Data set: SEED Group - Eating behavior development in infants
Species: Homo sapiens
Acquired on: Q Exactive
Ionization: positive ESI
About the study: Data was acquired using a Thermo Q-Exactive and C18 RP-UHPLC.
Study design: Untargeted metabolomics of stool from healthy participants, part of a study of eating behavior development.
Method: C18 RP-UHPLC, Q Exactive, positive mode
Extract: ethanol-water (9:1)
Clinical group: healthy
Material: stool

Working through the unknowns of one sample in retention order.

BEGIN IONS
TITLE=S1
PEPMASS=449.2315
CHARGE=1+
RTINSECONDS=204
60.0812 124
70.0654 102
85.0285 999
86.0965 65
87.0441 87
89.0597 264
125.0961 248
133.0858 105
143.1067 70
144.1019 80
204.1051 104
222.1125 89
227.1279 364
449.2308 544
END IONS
Ion C20H37N2O7S+, likely [M+H]+ of C20H36N2O7S; structure open.
Peak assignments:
60.0812: C3H10N+
70.0654: C4H8N+
85.0285: C4H5O2+
86.0965: C5H12N+
87.0441: C4H7O2+
89.0597: C4H9O2+
125.0961: C8H13O+
143.1067: C8H15O2+
144.1019: C7H14NO2+
204.1051: C9H18NO2S+
222.1125: C12H16NO3+
227.1279: C12H19O4+
449.2308: C20H37N2O7S+ precursor
Possible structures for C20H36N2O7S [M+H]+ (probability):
CCCCCC(CC(=O)OC(CC(=O)[O-])C[N+](C)(C)C)SCC(NC(C)=O)C(=O)O (in silico) 11%
none of these 89%

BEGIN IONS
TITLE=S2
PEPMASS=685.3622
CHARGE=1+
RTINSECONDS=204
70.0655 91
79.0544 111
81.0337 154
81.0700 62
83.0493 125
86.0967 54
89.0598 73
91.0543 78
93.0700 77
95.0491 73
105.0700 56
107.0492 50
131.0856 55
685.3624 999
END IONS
By mass alone: 131.0856 C10H11+, 107.0492 C7H7O+, 105.0700 C8H9+, 95.0491 C6H7O+, 93.0700 C7H9+, 91.0543 C7H7+, 89.0598 C4H9O2+, 86.0967 C5H12N+, 83.0493 C5H7O+, 81.0700 C6H9+, 81.0337 C5H5O+, 79.0544 C6H7+, 70.0655 C4H8N+. Commonly read as 91.0543 (benzyl or tropylium), 89.0598 (polyethylene glycol unit), 86.0967 (leucine or isoleucine immonium), though other structures fit. No formula scored well. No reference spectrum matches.

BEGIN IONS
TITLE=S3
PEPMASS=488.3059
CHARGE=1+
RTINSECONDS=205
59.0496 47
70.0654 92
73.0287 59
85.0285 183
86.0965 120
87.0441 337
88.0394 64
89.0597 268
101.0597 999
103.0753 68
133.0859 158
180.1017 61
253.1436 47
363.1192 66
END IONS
Ranked ion formulas (unconfirmed): C21H46NO11+ (93% of fragment height). Under C21H46NO11+: fragments: 253.1436 C14H21O4+, 180.1017 C10H14NO2+, 103.0753 C5H11O2+, 101.0597 C5H9O2+, 89.0597 C4H9O2+, 87.0441 C4H7O2+, 85.0285 C4H5O2+, 73.0287 C3H5O2+, 59.0496 C3H7O+. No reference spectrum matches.

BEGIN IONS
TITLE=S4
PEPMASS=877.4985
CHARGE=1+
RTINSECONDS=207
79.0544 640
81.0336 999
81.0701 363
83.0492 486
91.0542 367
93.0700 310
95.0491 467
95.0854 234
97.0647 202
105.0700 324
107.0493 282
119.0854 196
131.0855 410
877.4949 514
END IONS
By mass alone: 131.0855 C10H11+, 119.0854 C9H11+, 107.0493 C7H7O+, 105.0700 C8H9+, 97.0647 C6H9O+, 95.0854 C7H11+, 95.0491 C6H7O+, 93.0700 C7H9+, 91.0542 C7H7+, 83.0492 C5H7O+, 81.0701 C6H9+, 81.0336 C5H5O+, 79.0544 C6H7+. Commonly read as 91.0542 (benzyl or tropylium), though other structures fit. No formula scored well. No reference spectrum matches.

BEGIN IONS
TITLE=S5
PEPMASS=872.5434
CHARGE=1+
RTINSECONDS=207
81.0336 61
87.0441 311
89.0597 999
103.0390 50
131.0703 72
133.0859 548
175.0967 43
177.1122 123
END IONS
Likely OCCOCCOCCOCCOCCOCCOCCOCCOCCOCCOCCOCCOCCOCCOCCOCCOCCOCCOCCO (C38H78O20, [M+NH4]+). Likely class: Organooxygen compounds.
Peak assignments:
81.0336: C5H5O+
87.0441: C4H7O2+
89.0597: C4H9O2+ (piece *CCOCCO)
103.0390: C4H7O3+
131.0703: C6H11O3+
175.0967: C8H15O4+
177.1122: C8H17O4+ (piece *CCOCCOCCOCCO)
Possible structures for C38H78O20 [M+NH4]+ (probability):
OCCOCCOCCOCCOCCOCCOCCOCCOCCOCCOCCOCCOCCOCCOCCOCCOCCOCCOCCO 72%
none of these 28%

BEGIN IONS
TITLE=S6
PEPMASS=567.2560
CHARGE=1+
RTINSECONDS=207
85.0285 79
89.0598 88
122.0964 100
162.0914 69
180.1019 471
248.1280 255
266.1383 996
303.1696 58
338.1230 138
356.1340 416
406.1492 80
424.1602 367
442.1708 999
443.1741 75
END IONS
By mass alone: 122.0964 C8H12N+, 89.0598 C4H9O2+, 85.0285 C4H5O2+. Ranked ion formulas (unconfirmed): C27H39N2O11+ (94% of fragment height). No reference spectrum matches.

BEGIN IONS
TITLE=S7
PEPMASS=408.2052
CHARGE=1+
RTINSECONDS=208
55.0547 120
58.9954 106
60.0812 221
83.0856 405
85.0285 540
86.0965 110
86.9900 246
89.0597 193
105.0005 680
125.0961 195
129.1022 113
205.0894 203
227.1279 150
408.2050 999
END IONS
Ranked ion formulas (unconfirmed): C18H34NO7S+ (96% of fragment height). Under C18H34NO7S+: fragment formulas: 227.1279 C12H19O4+, 205.0894 C9H17O3S+, 125.0961 C8H13O+, 105.0005 C3H5O2S+, 89.0597 C4H9O2+, 86.9900 C3H3OS+, 86.0965 C5H12N+, 85.0285 C4H5O2+, 83.0856 C6H11+, 60.0812 C3H10N+, 58.9954 C2H3S+, 55.0547 C4H7+. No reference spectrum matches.

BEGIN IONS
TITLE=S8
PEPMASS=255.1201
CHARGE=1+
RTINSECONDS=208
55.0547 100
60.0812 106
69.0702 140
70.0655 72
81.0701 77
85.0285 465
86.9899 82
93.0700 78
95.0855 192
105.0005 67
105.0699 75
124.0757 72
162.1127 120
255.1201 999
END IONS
By mass alone: 124.0757 C7H10NO+, 105.0699 C8H9+, 95.0855 C7H11+, 93.0700 C7H9+, 85.0285 C4H5O2+, 81.0701 C6H9+, 70.0655 C4H8N+, 69.0702 C5H9+, 60.0812 C3H10N+, 55.0547 C4H7+. Commonly read as 85.0285 (the acylcarnitine marker), 70.0655 (proline immonium), though other structures fit. No formula scored well. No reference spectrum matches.
